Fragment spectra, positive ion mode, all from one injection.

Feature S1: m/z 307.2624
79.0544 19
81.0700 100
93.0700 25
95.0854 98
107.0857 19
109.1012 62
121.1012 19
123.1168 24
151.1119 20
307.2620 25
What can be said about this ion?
C20H35O2+; most likely C20H34O2 as [M+H]+. No structure assigned. Class: Fatty Acyls. RT = 14.6 min.
Peaks: m/z 79.0544 C6H7+; m/z 81.0700 C6H9+; m/z 93.0700 C7H9+; m/z 95.0854 C7H11+; m/z 107.0857 C8H11+; m/z 109.1012 C8H13+; m/z 121.1012 C9H13+; m/z 123.1168 C9H15+; m/z 151.1119 C10H15O+; m/z 307.2620 C20H35O2+ (precursor)

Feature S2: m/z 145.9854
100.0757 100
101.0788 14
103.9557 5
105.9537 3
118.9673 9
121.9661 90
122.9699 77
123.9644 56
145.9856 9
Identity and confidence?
Reads as inorganic or metal-containing ion. RT = 14.7 min

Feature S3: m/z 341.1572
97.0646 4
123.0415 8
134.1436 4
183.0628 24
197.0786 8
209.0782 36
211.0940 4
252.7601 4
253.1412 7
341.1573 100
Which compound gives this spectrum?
Ion formula probably C15H26NaO7+. RT = 14.7 min.
Peaks: m/z 97.0646 C6H9O+; m/z 123.0415 C5H8NaO2+; m/z 183.0628 C7H12NaO4+; m/z 197.0786 C8H14NaO4+; m/z 209.0782 C9H14NaO4+; m/z 211.0940 C9H16NaO4+; m/z 253.1412 C12H22NaO4+ (C3H4O3 lost); m/z 341.1573 C15H26NaO7+ (precursor)

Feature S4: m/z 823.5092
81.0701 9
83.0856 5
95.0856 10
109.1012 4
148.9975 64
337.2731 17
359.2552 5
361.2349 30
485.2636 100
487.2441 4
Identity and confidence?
By mass alone: 95.0856 C7H11+, 83.0856 C6H11+, 81.0701 C6H9+. No confident formula. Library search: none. RT = 14.7 min

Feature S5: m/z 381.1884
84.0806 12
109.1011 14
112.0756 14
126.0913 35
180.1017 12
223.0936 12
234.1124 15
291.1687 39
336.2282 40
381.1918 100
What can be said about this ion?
By mass alone: 126.0913 C7H12NO+, 112.0756 C6H10NO+, 109.1011 C8H13+, 84.0806 C5H10N+. Possible markers: 84.0806 (lysine or pipecolate immonium). No confident formula. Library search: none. RT = 14.8 min

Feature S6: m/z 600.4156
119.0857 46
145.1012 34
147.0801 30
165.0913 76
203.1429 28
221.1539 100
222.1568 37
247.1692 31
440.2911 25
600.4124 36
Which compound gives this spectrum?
Ion formula probably C40H55O4+. What was isolated is the M+1 isotope of that ion. RT = 14.8 min

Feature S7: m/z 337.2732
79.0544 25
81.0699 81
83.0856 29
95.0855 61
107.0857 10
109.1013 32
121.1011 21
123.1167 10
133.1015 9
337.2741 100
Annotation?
Tentatively the lipid MG 18:2 (C21H38O4, [M+H-H2O]+). RT = 14.8 min.
Peaks: m/z 79.0544 C6H7+; m/z 81.0699 C6H9+; m/z 83.0856 C6H11+; m/z 95.0855 C7H11+; m/z 107.0857 C8H11+; m/z 109.1013 C8H13+; m/z 121.1011 C9H13+; m/z 123.1167 C9H15+; m/z 133.1015 C10H13+; m/z 337.2741 C21H37O3+ (precursor)

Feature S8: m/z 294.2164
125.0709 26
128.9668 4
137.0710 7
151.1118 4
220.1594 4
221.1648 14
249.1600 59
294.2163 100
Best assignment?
By mass alone: 151.1118 C10H15O+, 137.0710 C7H9N2O+, 125.0709 C6H9N2O+. Formula candidates: C16H28N3O2+ (84% of fragment height). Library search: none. RT = 14.8 min

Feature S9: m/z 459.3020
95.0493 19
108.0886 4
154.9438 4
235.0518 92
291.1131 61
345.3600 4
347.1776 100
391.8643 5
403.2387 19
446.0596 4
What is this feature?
C28H44O3P+; most likely C28H43O3P as [M+H]+. No structure assigned. Class: Benzene and substituted derivatives. RT = 14.9 min.
Chance of each structure for C28H43O3P [M+H]+: bis(2,4-ditert-butylphenyl) hydrogen phosphite, CC(C)(C)c1ccc(OP(O)Oc2ccc(C(C)(C)C)cc2C(C)(C)C)c(C(C)(C)C)c1 0.49; bis(3,5-ditert-butylphenyl) hydrogen phosphite, CC(C)(C)c1cc(OP(O)Oc2cc(C(C)(C)C)cc(C(C)(C)C)c2)cc(C(C)(C)C)c1 0.03; bis(3,4-ditert-butylphenyl) hydrogen phosphite, CC(C)(C)c1ccc(OP(O)Oc2ccc(C(C)(C)C)c(C(C)(C)C)c2)cc1C(C)(C)C 0.03; not listed 0.45
Peaks: m/z 235.0518 C12H12O3P+; m/z 291.1131 C16H20O3P+; m/z 347.1776 C20H28O3P+; m/z 403.2387 C24H36O3P+ (C4H8 lost)

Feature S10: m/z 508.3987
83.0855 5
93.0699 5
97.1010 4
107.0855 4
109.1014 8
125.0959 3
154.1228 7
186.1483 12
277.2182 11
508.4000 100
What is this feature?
Ion formula probably C30H54NO5+. RT = 14.9 min.
Peaks: m/z 83.0855 C6H11+; m/z 93.0699 C7H9+; m/z 97.1010 C7H13+; m/z 107.0855 C8H11+; m/z 109.1014 C8H13+; m/z 125.0959 C8H13O+; m/z 154.1228 C9H16NO+; m/z 186.1483 C10H20NO2+; m/z 508.4000 C30H54NO5+ (precursor)

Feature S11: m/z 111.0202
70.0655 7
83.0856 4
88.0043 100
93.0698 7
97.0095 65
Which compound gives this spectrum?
No confident formula. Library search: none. RT = 14.9 min

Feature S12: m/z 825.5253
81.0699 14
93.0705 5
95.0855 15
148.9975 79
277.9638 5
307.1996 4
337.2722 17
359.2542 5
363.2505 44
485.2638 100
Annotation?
By mass alone: 95.0855 C7H11+, 81.0699 C6H9+. No confident formula. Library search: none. RT = 15.0 min

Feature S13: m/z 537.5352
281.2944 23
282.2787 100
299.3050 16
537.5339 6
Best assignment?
[M+H]+ of C34H68N2O2; probably N-[2-(hexadecanoylamino)ethyl]hexadecanamide, CCCCCCCCCCCCCCCC(=O)NCCNC(=O)CCCCCCCCCCCCCCC or a near isomer. Class: Fatty Acyls. RT = 15.0 min.
Chance of each structure for C34H68N2O2 [M+H]+: N-[2-(hexadecanoylamino)ethyl]hexadecanamide, CCCCCCCCCCCCCCCC(=O)NCCNC(=O)CCCCCCCCCCCCCCC 0.73; 2-hexyl-N-[2-(2-hexyldecanoylamino)ethyl]decanamide, CCCCCCCCC(CCCCCC)C(=O)NCCNC(=O)C(CCCCCC)CCCCCCCC 0.04; not listed 0.23
Peaks: m/z 281.2944 C18H37N2+; m/z 282.2787 C18H36NO+; m/z 299.3050 C18H39N2O+; m/z 537.5339 C34H69N2O2+ (precursor)

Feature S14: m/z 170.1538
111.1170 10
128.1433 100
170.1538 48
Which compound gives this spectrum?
C10H20NO+; most likely C10H19NO as [M+H]+. No structure assigned. RT = 15.2 min.
Peaks: m/z 111.1170 C8H15+ (C2H5NO lost); m/z 128.1433 C8H18N+ (C2H2O lost); m/z 170.1538 C10H20NO+ (precursor)

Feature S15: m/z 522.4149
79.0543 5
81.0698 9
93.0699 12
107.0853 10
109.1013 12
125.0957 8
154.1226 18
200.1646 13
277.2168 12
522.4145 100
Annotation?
Ion formula probably C31H56NO5+. RT = 15.2 min.
Peaks: m/z 79.0543 C6H7+; m/z 81.0698 C6H9+; m/z 93.0699 C7H9+; m/z 107.0853 C8H11+; m/z 109.1013 C8H13+; m/z 125.0957 C8H13O+; m/z 154.1226 C9H16NO+; m/z 200.1646 C11H22NO2+; m/z 277.2168 C18H29O2+; m/z 522.4145 C31H56NO5+ (precursor)

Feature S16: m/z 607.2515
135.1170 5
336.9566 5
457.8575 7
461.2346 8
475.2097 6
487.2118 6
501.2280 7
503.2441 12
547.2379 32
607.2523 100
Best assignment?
Losses from the precursor: C5H8O4 to 475.2097. By mass alone: 135.1170 C10H15+. No confident formula. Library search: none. RT = 15.2 min

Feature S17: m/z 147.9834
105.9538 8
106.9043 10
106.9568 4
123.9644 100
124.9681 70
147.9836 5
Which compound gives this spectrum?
Reads as inorganic or metal-containing ion. RT = 15.3 min

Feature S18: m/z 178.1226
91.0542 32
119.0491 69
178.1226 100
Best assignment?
Ion formula C11H16NO+; adduct and structure open. RT = 15.3 min.
Chance of each structure for C11H16NO [M]+: trimethyl(phenacyl)azanium, C[N+](C)(C)CC(=O)c1ccccc1 0.28; (2-formylphenyl)methyl-trimethylazanium, C[N+](C)(C)Cc1ccccc1C=O 0.18; [(E)-2-(4-hydroxyphenyl)ethenyl]-trimethylazanium, C[N+](C)(C)C=Cc1ccc(O)cc1 0.13; trimethyl-(4-methylbenzoyl)azanium, Cc1ccc(C(=O)[N+](C)(C)C)cc1 0.05; not listed 0.36
Peaks: m/z 91.0542 C7H7+ (C4H9NO lost); m/z 119.0491 C8H7O+ (C3H9N lost); m/z 178.1226 C11H16NO+ (precursor)

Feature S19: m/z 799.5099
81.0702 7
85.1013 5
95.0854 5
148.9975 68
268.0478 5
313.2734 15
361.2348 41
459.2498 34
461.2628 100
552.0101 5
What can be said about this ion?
By mass alone: 95.0854 C7H11+, 85.1013 C6H13+, 81.0702 C6H9+. No confident formula. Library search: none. RT = 15.4 min

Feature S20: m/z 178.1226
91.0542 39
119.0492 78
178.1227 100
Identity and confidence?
Ion formula C11H16NO+; adduct and structure open. RT = 15.5 min.
Chance of each structure for C11H16NO [M]+: trimethyl(phenacyl)azanium, C[N+](C)(C)CC(=O)c1ccccc1 0.28; (2-formylphenyl)methyl-trimethylazanium, C[N+](C)(C)Cc1ccccc1C=O 0.18; [(E)-2-(4-hydroxyphenyl)ethenyl]-trimethylazanium, C[N+](C)(C)C=Cc1ccc(O)cc1 0.13; trimethyl-(4-methylbenzoyl)azanium, Cc1ccc(C(=O)[N+](C)(C)C)cc1 0.05; not listed 0.36
Peaks: m/z 91.0542 C7H7+ (C4H9NO lost); m/z 119.0492 C8H7O+ (C3H9N lost); m/z 178.1227 C11H16NO+ (precursor)

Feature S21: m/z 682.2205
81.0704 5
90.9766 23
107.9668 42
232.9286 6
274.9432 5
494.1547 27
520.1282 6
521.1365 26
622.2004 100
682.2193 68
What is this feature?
Losses from the precursor: C2H4O2 to 622.2004. By mass alone: 81.0704 C6H9+. No confident formula. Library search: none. RT = 15.5 min

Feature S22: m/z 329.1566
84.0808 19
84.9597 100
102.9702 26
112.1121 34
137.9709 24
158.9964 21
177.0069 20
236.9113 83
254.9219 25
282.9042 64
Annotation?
By mass alone: 112.1121 C7H14N+, 84.0808 C5H10N+. Possible markers: 84.0808 (lysine or pipecolate immonium). No confident formula. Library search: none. RT = 15.5 min

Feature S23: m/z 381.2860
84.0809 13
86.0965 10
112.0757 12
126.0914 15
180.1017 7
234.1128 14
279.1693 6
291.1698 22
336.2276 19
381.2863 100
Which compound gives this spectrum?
Losses from the precursor: C2H7N to 336.2276. By mass alone: 126.0914 C7H12NO+, 112.0757 C6H10NO+, 86.0965 C5H12N+, 84.0809 C5H10N+. Possible markers: 86.0965 (leucine or isoleucine immonium), 84.0809 (lysine or pipecolate immonium). Formula candidates: C20H37N4O3+ (77% of fragment height). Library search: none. RT = 15.5 min

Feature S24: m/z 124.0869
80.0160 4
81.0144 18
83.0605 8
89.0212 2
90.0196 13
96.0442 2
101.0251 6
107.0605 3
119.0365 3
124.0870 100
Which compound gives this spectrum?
Ion formula C6H10N3+; adduct and structure open. RT = 15.5 min

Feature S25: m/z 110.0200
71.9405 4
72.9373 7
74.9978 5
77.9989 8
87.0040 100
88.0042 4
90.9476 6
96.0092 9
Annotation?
Likely magnesium adduct ion: MgC2H4N3O+. RT = 15.5 min

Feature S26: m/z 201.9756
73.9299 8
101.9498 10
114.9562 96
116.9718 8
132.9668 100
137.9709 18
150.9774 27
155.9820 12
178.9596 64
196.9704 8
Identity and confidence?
Reads as inorganic or metal-containing ion. RT = 15.5 min

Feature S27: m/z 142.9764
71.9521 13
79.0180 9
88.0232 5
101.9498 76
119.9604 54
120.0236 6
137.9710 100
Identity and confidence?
Reads as inorganic or metal-containing ion. RT = 15.5 min

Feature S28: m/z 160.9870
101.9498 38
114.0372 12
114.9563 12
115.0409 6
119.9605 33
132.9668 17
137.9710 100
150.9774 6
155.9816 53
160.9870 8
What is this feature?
Reads as inorganic or metal-containing ion. RT = 15.5 min

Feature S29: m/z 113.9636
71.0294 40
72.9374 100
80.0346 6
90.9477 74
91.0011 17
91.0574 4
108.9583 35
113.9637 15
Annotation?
Likely iron adduct ion: FeC2H4NO+. RT = 15.5 min

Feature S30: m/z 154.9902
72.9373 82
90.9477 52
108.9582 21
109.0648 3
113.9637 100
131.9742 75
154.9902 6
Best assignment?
Reads as inorganic or metal-containing ion. RT = 15.6 min

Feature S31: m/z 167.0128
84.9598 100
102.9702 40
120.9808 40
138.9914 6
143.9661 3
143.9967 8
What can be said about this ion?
Reads as inorganic or metal-containing ion. RT = 15.6 min

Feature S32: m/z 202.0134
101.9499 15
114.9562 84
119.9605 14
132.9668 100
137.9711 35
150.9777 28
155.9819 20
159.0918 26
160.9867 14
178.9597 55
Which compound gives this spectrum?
Reads as inorganic or metal-containing ion. RT = 15.6 min

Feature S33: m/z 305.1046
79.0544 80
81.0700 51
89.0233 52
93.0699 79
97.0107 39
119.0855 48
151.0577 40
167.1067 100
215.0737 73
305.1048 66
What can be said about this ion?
Formula candidates: C13H21O6S+ (100% of fragment height). If right, neutral C13H20O6S, [M+H]+. Under C13H21O6S+: fragments: 215.0737 C10H15O3S+, 167.1067 C10H15O2+, 151.0577 C9H11S+, 119.0855 C9H11+, 97.0107 C5H5S+, 93.0699 C7H9+, 89.0233 C3H5O3+, 81.0700 C6H9+, 79.0544 C6H7+. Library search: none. RT = 15.6 min

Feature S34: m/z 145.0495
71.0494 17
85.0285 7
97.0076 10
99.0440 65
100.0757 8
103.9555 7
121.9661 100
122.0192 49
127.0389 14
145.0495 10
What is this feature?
Ion formula C6H9O4+; adduct and structure open. Much of the strong signal is not assigned to this ion. RT = 15.6 min

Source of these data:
Source: Solanum lycopersicum
Acquired on: Q Exactive
Study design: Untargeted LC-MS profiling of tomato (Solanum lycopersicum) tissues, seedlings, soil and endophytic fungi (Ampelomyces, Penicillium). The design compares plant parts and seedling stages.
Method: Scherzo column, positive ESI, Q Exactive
Extract: methanol-water (1:1)
Time: 48h
Material: Seedling
Dataset: Tomato Endophyte Positive Mode
